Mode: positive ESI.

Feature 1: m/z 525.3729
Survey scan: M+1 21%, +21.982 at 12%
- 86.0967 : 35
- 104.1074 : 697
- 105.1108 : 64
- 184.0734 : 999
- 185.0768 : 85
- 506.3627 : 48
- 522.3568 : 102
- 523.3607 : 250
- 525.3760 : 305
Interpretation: Ion formula C26H55NO7P+; adduct and structure open. Likely class: Glycerophospholipids. The selected precursor is its M+1 isotope peak. (p = 0.98). Retention 338 s. Collision energy 20.

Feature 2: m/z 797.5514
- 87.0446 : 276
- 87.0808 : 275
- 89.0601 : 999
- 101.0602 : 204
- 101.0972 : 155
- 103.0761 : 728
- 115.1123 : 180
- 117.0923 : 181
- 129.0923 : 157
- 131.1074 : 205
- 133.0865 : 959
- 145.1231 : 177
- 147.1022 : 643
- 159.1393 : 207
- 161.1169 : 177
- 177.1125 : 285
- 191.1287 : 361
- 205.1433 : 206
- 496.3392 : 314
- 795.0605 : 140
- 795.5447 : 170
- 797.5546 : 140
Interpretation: Low-mass fragments fit 159.1393 C9H19O2+, 129.0923 C7H13O2+, 117.0923 C6H13O2+, 101.0972 C6H13O+, 89.0601 C4H9O2+, 87.0446 C4H7O2+. Often a marker: 89.0601 (polyethylene glycol unit); isomers are possible. No formula scored well. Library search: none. The spectrum may be mixed. Retention 327 s. Collision energy 20.

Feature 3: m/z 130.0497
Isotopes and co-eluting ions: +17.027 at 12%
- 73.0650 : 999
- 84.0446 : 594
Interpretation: Ion formula C5H8NO3+; adduct and structure open. Possibly formed in the source. Much of the strong signal is not assigned to this ion. Retention 339 s. Collision energy 20.

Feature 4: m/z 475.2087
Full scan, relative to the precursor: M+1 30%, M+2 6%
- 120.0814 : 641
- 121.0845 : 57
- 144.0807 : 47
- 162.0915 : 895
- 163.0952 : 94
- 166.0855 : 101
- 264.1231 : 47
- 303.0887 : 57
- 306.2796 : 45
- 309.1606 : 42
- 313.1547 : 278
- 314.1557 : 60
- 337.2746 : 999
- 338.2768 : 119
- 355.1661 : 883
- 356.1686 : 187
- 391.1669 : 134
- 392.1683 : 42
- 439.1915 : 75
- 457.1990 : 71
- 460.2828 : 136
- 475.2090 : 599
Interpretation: Precursor loses C6H10O5 to 313.1547. Low-mass fragments fit 120.0814 C8H10N+. Often a marker: 120.0814 (phenylalanine immonium); isomers are possible. No formula scored well. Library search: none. Retention 339 s. Collision energy 20.

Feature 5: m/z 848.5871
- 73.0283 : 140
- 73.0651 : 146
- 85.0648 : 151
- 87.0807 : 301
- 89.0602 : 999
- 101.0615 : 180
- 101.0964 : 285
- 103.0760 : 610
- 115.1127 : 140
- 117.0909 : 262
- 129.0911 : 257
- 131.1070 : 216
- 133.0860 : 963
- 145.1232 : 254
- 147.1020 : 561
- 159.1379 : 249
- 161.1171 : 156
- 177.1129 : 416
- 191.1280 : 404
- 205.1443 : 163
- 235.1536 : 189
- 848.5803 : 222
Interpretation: Low-mass fragments fit 115.1127 C7H15O+, 89.0602 C4H9O2+, 73.0283 C3H5O2+. Often a marker: 89.0602 (polyethylene glycol unit); isomers are possible. No formula scored well. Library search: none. The spectrum may be mixed. Retention 329 s. Collision energy 20.

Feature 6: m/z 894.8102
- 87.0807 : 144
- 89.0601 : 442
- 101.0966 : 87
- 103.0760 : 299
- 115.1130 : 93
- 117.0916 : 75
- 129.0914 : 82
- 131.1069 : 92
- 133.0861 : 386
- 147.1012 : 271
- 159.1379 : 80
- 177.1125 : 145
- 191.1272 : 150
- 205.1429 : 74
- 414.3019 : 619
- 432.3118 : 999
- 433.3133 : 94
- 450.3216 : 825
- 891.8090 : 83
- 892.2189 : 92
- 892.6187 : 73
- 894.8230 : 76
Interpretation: Low-mass fragments fit 115.1130 C7H15O+, 89.0601 C4H9O2+. Often a marker: 89.0601 (polyethylene glycol unit); isomers are possible. No formula scored well. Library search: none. The spectrum may be mixed. Retention 327 s. Collision energy 20.

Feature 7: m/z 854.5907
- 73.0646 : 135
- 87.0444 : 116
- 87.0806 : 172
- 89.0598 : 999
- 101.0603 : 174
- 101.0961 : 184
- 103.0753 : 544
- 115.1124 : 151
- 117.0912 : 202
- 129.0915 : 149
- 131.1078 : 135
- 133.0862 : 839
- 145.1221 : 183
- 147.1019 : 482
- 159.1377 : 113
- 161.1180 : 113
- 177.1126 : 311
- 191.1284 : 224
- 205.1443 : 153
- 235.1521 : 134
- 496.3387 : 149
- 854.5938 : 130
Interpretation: Low-mass fragments fit 131.1078 C7H15O2+, 89.0598 C4H9O2+, 87.0444 C4H7O2+. Often a marker: 89.0598 (polyethylene glycol unit); isomers are possible. No formula scored well. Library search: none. The spectrum may be mixed. Retention 331 s. Collision energy 20.

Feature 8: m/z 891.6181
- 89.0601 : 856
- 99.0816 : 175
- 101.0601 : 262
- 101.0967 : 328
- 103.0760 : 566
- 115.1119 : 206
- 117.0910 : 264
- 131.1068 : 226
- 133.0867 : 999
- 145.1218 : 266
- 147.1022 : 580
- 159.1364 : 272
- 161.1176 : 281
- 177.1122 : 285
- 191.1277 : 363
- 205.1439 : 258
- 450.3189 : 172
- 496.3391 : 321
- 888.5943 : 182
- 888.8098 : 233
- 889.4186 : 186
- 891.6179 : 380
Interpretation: Low-mass fragments fit 99.0816 C6H11O+, 89.0601 C4H9O2+. Often a marker: 89.0601 (polyethylene glycol unit); isomers are possible. No formula scored well. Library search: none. The spectrum may be mixed. Retention 327 s. Collision energy 20.

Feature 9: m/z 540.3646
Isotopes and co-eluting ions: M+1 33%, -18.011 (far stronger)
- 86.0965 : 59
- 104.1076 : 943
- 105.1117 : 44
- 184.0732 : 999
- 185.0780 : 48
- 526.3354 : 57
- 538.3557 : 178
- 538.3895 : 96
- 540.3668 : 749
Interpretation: C26H55NO8P+; most likely C26H54NO8P as [M+H]+. No structure assigned. Likely class: Glycerophospholipids. (p = 0.90). Retention 343 s. Collision energy 20.
Fragment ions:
  86.0965 = C5H12N+
  104.1076 = C5H14NO+
  184.0732 = C5H15NO4P+
  540.3668 = C26H55NO8P+ precursor

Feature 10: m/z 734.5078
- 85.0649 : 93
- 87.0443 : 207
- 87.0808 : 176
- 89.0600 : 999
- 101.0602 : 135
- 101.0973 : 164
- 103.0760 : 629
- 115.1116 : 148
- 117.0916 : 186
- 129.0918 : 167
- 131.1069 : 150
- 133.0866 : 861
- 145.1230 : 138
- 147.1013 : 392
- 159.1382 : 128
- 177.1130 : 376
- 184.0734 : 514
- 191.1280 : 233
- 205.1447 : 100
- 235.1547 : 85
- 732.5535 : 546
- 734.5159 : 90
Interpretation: Low-mass fragments fit 101.0973 C6H13O+, 89.0600 C4H9O2+, 87.0443 C4H7O2+. Often a marker: 89.0600 (polyethylene glycol unit); isomers are possible. Ranked ion formulas (unconfirmed): C38H72NO12+, score 0.35. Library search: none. The spectrum may be mixed. Retention 328 s. Collision energy 20.

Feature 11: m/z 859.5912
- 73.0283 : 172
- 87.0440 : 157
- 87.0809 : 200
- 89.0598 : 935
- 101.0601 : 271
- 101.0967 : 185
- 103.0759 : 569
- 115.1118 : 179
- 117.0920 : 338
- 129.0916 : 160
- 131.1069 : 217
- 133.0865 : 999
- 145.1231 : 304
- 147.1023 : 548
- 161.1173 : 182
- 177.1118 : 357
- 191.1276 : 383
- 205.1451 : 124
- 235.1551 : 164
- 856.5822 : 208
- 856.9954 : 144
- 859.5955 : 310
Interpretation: Low-mass fragments fit 117.0920 C6H13O2+, 89.0598 C4H9O2+, 87.0440 C4H7O2+, 73.0283 C3H5O2+. Often a marker: 89.0598 (polyethylene glycol unit); isomers are possible. No formula scored well. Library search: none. The spectrum may be mixed. Retention 331 s. Collision energy 20.

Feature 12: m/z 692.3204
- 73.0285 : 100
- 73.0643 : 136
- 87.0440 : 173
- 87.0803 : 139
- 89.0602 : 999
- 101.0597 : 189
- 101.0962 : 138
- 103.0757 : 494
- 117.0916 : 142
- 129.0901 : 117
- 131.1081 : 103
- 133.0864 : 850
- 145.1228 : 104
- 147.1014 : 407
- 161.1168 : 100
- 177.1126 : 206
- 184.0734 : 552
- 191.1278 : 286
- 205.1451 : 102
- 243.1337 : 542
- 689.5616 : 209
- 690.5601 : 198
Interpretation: Low-mass fragments fit 131.1081 C7H15O2+, 89.0602 C4H9O2+, 87.0440 C4H7O2+, 73.0285 C3H5O2+. Often a marker: 89.0602 (polyethylene glycol unit); isomers are possible. No formula scored well. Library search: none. The spectrum may be mixed. Retention 331 s. Collision energy 20.

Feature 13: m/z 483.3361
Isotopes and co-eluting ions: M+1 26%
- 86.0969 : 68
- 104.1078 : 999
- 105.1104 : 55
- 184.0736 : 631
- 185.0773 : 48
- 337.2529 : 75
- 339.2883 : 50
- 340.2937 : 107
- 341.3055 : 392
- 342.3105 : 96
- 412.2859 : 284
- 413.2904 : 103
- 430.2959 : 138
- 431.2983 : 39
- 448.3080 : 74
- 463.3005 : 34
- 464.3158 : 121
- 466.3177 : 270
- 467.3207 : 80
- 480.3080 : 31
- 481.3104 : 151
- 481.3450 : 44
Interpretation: Low-mass fragments fit 104.1078 C5H14NO+, 86.0969 C5H12N+. Often a marker: 104.1078 (choline); isomers are possible. No formula scored well. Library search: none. Retention 342 s. Collision energy 20.

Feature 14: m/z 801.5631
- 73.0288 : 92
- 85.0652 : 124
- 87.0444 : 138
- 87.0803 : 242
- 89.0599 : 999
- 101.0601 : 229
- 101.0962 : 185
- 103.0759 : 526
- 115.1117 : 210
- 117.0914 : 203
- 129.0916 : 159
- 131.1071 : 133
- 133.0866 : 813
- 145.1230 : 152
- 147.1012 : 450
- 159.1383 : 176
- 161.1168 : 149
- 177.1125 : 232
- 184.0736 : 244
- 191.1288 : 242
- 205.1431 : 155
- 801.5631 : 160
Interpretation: Low-mass fragments fit 89.0599 C4H9O2+, 87.0444 C4H7O2+, 73.0288 C3H5O2+. Often a marker: 89.0599 (polyethylene glycol unit); isomers are possible. No formula scored well. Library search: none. The spectrum may be mixed. Retention 332 s. Collision energy 20.

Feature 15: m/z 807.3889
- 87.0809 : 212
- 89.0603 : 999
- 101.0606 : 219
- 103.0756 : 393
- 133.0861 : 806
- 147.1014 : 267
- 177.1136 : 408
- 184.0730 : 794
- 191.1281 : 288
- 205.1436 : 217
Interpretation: Low-mass fragments fit 101.0606 C5H9O2+, 89.0603 C4H9O2+. Often a marker: 89.0603 (polyethylene glycol unit); isomers are possible. No formula scored well. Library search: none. The spectrum may be mixed. Retention 338 s. Collision energy 20.

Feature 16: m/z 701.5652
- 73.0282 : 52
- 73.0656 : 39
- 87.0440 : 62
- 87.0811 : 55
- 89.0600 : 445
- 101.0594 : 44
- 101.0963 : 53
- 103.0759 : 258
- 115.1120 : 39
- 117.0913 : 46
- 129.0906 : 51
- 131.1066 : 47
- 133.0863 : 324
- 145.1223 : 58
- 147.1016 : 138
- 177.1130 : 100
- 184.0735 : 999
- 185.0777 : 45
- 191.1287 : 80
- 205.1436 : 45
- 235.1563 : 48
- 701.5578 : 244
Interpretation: Probably SM 34:2;O2, C39H77N2O6P, as [M+H]+. (p = 0.86) The spectrum may be mixed. Retention 327 s. Collision energy 20.
Fragment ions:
  73.0282 = C3H5O2+
  87.0440 = C4H7O2+
  87.0811 = C5H11O+
  101.0594 = C5H9O2+
  101.0963 = C6H13O+
  103.0759 = C5H11O2+
  117.0913 = C6H13O2+
  129.0906 = C7H13O2+
  131.1066 = C7H15O2+
  145.1223 = C8H17O2+
  147.1016 = C7H15O3+
  184.0735 = C5H15NO4P+
  701.5578 = C39H78N2O6P+ precursor

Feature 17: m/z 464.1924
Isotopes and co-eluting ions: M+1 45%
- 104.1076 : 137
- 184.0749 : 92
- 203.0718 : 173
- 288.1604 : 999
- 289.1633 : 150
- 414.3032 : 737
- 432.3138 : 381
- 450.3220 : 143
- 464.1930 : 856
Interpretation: Precursor loses C6H8O6 to 288.1604. Low-mass fragments fit 104.1076 C5H14NO+. No formula scored well. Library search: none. Retention 334 s. Collision energy 20.

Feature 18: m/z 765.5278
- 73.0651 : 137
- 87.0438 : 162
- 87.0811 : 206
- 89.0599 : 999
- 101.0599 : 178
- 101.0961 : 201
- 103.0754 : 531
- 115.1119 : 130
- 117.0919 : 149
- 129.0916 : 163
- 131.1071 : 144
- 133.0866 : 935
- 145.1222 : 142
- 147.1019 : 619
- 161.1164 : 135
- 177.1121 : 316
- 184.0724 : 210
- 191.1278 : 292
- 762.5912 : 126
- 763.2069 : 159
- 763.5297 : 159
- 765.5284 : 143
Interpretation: Low-mass fragments fit 117.0919 C6H13O2+, 89.0599 C4H9O2+, 87.0438 C4H7O2+. Often a marker: 89.0599 (polyethylene glycol unit); isomers are possible. No formula scored well. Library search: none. The spectrum may be mixed. Retention 330 s. Collision energy 20.

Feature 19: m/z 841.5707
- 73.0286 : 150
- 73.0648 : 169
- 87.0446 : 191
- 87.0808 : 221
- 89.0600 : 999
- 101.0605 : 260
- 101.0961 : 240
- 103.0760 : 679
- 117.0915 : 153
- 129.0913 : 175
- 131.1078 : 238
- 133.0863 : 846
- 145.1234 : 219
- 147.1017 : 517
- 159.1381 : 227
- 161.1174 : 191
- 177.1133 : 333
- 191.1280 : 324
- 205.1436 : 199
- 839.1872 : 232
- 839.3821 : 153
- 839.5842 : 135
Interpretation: Low-mass fragments fit 145.1234 C8H17O2+, 131.1078 C7H15O2+, 101.0605 C5H9O2+, 89.0600 C4H9O2+, 87.0446 C4H7O2+, 73.0286 C3H5O2+. Often a marker: 89.0600 (polyethylene glycol unit); isomers are possible. No formula scored well. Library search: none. The spectrum may be mixed. Retention 328 s. Collision energy 20.

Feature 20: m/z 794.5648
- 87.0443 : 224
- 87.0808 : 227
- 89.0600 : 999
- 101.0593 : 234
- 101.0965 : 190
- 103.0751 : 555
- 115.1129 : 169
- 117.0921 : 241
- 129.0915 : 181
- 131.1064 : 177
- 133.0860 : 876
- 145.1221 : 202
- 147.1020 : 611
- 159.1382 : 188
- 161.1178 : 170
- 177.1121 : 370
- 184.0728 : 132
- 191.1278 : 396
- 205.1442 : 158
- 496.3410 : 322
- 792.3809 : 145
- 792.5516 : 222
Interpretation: Low-mass fragments fit 117.0921 C6H13O2+, 115.1129 C7H15O+, 89.0600 C4H9O2+, 87.0443 C4H7O2+. Often a marker: 89.0600 (polyethylene glycol unit); isomers are possible. No formula scored well. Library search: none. The spectrum may be mixed. Retention 330 s. Collision energy 20.

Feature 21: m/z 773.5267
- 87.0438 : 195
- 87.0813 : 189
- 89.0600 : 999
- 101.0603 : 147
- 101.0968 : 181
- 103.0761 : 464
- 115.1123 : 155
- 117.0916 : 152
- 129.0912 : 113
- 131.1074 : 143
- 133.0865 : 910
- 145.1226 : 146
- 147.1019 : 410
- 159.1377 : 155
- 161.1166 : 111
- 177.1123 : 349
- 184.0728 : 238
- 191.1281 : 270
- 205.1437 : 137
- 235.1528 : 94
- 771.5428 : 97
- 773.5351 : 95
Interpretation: Low-mass fragments fit 89.0600 C4H9O2+, 87.0813 C5H11O+, 87.0438 C4H7O2+. Often a marker: 89.0600 (polyethylene glycol unit); isomers are possible. No formula scored well. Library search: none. The spectrum may be mixed. Retention 328 s. Collision energy 20.

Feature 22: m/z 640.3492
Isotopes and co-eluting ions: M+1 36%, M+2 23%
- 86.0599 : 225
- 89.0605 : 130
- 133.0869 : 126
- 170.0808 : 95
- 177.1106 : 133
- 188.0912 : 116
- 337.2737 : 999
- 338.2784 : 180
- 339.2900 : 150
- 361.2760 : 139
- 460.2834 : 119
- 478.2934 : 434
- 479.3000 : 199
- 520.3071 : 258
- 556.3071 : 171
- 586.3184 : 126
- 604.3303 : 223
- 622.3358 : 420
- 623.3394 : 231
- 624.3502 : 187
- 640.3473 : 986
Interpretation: Precursor loses 2 H2O to 604.3303, 3 H2O to 586.3184, C6H12O6 to 460.2834. Low-mass fragments fit 133.0869 C6H13O3+, 89.0605 C4H9O2+, 86.0599 C4H8NO+. No formula scored well. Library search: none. Retention 344 s. Collision energy 20.

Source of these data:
Species: Homo sapiens
Instrument: Bruker Impact II QqTOF
Study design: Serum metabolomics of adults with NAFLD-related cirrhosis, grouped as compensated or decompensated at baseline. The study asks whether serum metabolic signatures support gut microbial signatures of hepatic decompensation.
Material: serum
Method: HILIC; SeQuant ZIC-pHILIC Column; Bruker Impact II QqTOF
Clinical group: decompensated NAFLD-related cirrhosis
This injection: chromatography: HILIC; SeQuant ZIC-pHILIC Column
Title: Cirrhosis-related metabolomics study
